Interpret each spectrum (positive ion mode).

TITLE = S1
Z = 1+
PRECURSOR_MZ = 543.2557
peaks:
543.256; 100 = C28H40NaO9+ (precursor),
523.343; 2,
444.119; 3,
443.201; 26 = C23H32NaO7+,
334.254; 1,
309.200; 6,
293.035; 3,
277.190; 1,
277.107; 28 = C15H17O5+,
275.981; 1,
274.191; 5,
241.274; 1
Ion C28H40NaO9+, likely [M+Na]+ of C28H40O9; structure open. This scan alone may not settle the call. Estimated probability 0.90. It comes off at 301 s.

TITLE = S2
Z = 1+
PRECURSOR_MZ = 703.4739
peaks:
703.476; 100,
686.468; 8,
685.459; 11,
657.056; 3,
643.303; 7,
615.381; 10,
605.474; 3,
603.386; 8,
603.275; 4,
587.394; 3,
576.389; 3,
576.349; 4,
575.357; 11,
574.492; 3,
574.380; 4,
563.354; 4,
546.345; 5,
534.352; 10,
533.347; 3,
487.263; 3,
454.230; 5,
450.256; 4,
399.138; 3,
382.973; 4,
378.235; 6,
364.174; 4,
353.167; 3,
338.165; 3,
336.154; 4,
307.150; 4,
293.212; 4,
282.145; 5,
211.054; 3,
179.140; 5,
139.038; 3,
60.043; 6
Losses from the precursor: H2O to 685.459. Small ions: 60.043 C2H6NO+. No formula scored well. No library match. It comes off at 304 s.

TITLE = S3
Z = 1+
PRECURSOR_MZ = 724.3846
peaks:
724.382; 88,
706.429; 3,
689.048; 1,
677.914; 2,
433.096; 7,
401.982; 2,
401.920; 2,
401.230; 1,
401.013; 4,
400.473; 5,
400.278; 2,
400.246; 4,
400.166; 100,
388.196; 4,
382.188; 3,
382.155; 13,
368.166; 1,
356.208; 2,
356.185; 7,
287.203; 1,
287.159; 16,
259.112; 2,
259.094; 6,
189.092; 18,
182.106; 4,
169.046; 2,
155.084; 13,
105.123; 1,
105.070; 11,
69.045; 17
Small ions: 105.070 C8H9+, 69.045 C3H5N2+. No formula scored well. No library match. It comes off at 323 s.

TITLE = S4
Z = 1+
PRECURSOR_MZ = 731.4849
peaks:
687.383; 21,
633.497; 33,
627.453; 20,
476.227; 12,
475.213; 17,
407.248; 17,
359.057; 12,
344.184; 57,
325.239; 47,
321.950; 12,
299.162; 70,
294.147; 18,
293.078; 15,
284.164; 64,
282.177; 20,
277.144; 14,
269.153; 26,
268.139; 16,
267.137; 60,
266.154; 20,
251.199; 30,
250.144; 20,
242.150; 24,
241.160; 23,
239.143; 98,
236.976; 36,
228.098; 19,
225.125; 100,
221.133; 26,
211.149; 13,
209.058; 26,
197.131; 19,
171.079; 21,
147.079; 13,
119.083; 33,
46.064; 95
Small ions: 46.064 C2H8N+. No formula scored well. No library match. It comes off at 326 s.

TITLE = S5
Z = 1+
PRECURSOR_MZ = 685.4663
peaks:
685.466; 100 = C41H65O8+ (precursor),
668.459; 3,
667.455; 24 = C41H63O7+ loss of H2O,
617.362; 5,
611.423; 2,
598.378; 5,
597.378; 30 = C36H53O7+ loss of C5H12O,
596.365; 3,
585.376; 8 = C35H53O7+,
575.371; 5,
574.488; 4,
573.481; 3,
573.382; 3,
567.363; 4,
557.343; 8 = C33H49O7+,
556.370; 13,
555.362; 3,
545.341; 7,
527.334; 4 = C32H47O6+,
516.340; 14 = C31H48O6+•,
515.333; 4 = C31H47O6+,
515.293; 2,
501.315; 4,
499.365; 3 = C28H51O7+,
487.339; 5 = C30H47O5+,
483.267; 2,
445.253; 3,
432.251; 6 = C25H36O6+•,
404.251; 3,
403.246; 4 = C24H35O5+,
389.223; 3,
317.208; 4,
313.275; 3 = C19H37O3+,
250.166; 3,
199.149; 4,
175.095; 4 = C8H15O4+
Tentative composition C41H65O8+. Estimated probability 0.68. It comes off at 343 s.
Candidates for C41H64O8 [M+H]+, with the chance of each: 0.10 Prednisolone steaglate, CCCCCCCCCCCCCCCCCC(=O)OCC(=O)OCC(=O)C1(O)CCC2C3CCC4=CC(=O)C=CC4(C)C3C(O)CC21C; 0.90 something else

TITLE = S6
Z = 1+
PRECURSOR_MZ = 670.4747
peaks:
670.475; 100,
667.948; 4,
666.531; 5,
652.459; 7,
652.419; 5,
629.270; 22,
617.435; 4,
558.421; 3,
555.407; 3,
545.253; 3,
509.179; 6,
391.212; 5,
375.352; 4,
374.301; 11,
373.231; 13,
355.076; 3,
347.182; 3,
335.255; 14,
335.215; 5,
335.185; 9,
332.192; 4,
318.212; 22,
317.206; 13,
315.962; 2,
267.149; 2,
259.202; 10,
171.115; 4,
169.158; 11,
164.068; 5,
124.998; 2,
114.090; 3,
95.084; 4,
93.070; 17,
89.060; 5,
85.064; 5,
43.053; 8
Small ions: 93.070 C7H9+, 89.060 C4H9O2+. No formula scored well. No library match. It comes off at 345 s.

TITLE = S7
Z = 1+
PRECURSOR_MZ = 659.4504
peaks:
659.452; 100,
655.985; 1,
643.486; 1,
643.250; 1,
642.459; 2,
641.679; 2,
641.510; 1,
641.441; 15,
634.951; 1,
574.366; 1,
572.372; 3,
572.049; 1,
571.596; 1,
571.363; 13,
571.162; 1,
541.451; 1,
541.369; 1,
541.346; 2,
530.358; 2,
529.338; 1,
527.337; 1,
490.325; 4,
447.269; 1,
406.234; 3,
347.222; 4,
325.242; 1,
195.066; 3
Losses from the precursor: H2O to 641.441. Formula candidates: C31H69N2O8P2+ (76% of fragment height). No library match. It comes off at 401 s.

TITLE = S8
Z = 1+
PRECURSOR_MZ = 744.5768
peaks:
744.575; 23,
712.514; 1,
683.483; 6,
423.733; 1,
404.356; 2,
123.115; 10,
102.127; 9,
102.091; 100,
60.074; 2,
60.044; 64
Small ions: 102.127 C6H16N+, 60.044 C2H6NO+. Formula candidates: C45H78NO7+ (76% of fragment height). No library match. It comes off at 423 s.

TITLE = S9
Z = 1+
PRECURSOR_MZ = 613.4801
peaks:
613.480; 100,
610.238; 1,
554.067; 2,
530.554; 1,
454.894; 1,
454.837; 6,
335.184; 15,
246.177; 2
Tentative composition C37H66NaO5+. Another ion of the same compound would help confirm this. It comes off at 459 s.

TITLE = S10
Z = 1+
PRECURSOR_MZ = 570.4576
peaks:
570.459; 100 = C29H64NO9+ (precursor),
553.427; 6 = C29H61O9+ loss of NH3,
524.380; 2,
509.461; 1,
509.398; 23,
442.201; 12,
373.804; 6,
372.395; 4,
372.229; 6,
371.675; 1,
371.456; 3,
371.226; 95 = C16H35O9+,
338.927; 4,
327.198; 15,
283.180; 4,
221.137; 6 = C10H21O5+,
89.063; 26
Ion C29H64NO9+, likely [M+NH4]+ of C29H60O9; structure open. Class: Organooxygen compounds. This scan alone may not settle the call. Estimated probability 0.86. It comes off at 485 s.
Candidates for C29H60O9 [M+NH4]+, with the chance of each: 0.22 CCCCCCCCCCCC(C)OCCOCCOCCOCCOCCOCCOCCOCCO; 0.15 CCCCCCCCCCCCCOCCOCCOCCOCCOCCOCCOCCOCCO; 0.63 something else

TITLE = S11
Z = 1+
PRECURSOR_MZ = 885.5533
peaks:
885.553; 2 = C55H73N4O6+ (precursor),
858.561; 7,
857.560; 4 = C54H73N4O5+ loss of CO,
853.528; 4,
797.544; 4,
612.299; 2,
610.123; 2,
609.125; 4,
608.593; 3,
608.474; 2,
608.262; 7,
607.977; 3,
607.879; 2,
607.819; 2,
607.773; 2,
607.744; 5,
607.710; 3,
607.574; 2,
607.384; 1,
607.255; 100 = C35H35N4O6+,
606.251; 23,
592.276; 4,
590.291; 1,
590.252; 7 = C37H36NO6+,
580.428; 3,
579.257; 7 = C34H35N4O5+,
575.178; 3,
548.219; 6 = C33H30N3O5+,
548.041; 2,
547.688; 2,
547.235; 37 = C33H31N4O4+,
545.423; 4,
510.742; 6,
237.973; 2,
101.071; 11 = C4H9N2O+,
57.069; 13 = C4H9+
Ion C55H73N4O6+, likely [M+H]+ of C55H72N4O6; structure open. Class: Tetrapyrroles and derivatives. Estimated probability 0.71. It comes off at 498 s.
Candidates for C55H72N4O6 [M+H]+, with the chance of each: 0.20 Pheophytin-b, C=Cc1c(C)c2cc3nc(c4c5[nH]c(cc6nc(cc1[nH]2)C(C=O)=C6CC)c(C)c5C(=O)C4C(=O)OC)C(CCC(=O)OCC=C(C)CCCC(C)CCCC(C)CCCC(C)C)C3C; 0.11 C=CC1=C(C)c2cc3[nH]c(c4c5nc(cc6[nH]c(cc1n2)c(C=O)c6CC)C(C)=C5C(=O)C4C(=O)OC)C(CCC(=O)OCC=C(C)CCCC(C)CCCC(C)CCCC(C)C)C3C; 0.05 C=Cc1c(C=O)c2cc3nc(c4c5[nH]c(cc6nc(cc1[nH]2)C(C)=C6CC)c(C)c5C(=O)C4C(=O)OC)C(CCC(=O)OCC=C(C)CCCC(C)CCCC(C)CCCC(C)C)C3C; 0.03 C=CC1=C(C)c2cc3[nH]c(c4c5[nH]c(cc6nc(cc1n2)C(C=O)=C6CC)c(C)c5C(O)=C4C(=O)OC)C(CCC(=O)OCC=C(C)CCCC(C)CCCC(C)CCCC(C)C)C3C; 0.03 pheophytin b, C=Cc1c(C)c2cc3nc(c4c5nc(cc6[nH]c(cc1[nH]2)c(C=O)c6CC)C(C)=C5C(=O)C4C(=O)OC)C(CCC(=O)OCC=C(C)CCCC(C)CCCC(C)CCCC(C)C)C3C; 0.58 something else

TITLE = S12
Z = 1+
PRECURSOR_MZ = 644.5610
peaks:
644.560; 7 = C41H74NO4+ (precursor),
641.735; 4,
629.806; 1,
629.756; 8,
406.487; 4,
245.137; 8,
202.970; 1,
126.965; 7,
102.129; 6,
102.091; 100 = C5H12NO+,
101.091; 2,
101.071; 9,
60.043; 23 = C2H6NO+
Tentative composition C41H74NO4+. Estimated probability 0.81. It comes off at 502 s.

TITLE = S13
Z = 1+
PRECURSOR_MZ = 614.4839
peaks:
587.927; 3,
299.716; 7,
133.084; 11,
132.992; 1,
132.976; 7 = C3HO6+,
109.115; 4,
109.102; 11 = C8H13+,
89.117; 6,
89.059; 46 = C4H9O2+,
87.042; 15,
85.102; 35 = C6H13+,
45.069; 5 = C3H9+,
45.033; 100 = C2H5O+
Ion C31H68NO10+, likely [M+NH4]+ of C31H64O10; structure open. Estimated probability 0.77. It comes off at 539 s.
Candidates for C31H64O10 [M+NH4]+, with the chance of each: 0.18 CCCCCCCCCCCCCOCCOCCOCCOCCOCCOCCOCCOCCOCCO; 0.05 CC(C)CCCCCCCCCCOCCOCCOCCOCCOCCOCCOCCOCCOCCO; 0.77 something else

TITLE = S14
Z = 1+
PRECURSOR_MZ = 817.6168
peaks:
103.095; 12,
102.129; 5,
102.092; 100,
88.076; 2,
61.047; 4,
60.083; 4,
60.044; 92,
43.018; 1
Small ions: 102.092 C5H12NO+, 60.044 C2H6NO+. No formula scored well. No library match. It comes off at 584 s.

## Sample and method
Sample origin: Thapsia garganica
Preparation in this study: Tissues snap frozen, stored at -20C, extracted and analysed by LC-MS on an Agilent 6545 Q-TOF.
Title: Thapsia Chemical Defense
Keywords: Thapsia, Chemical defense, Thapsigargin, Nortrilobolide
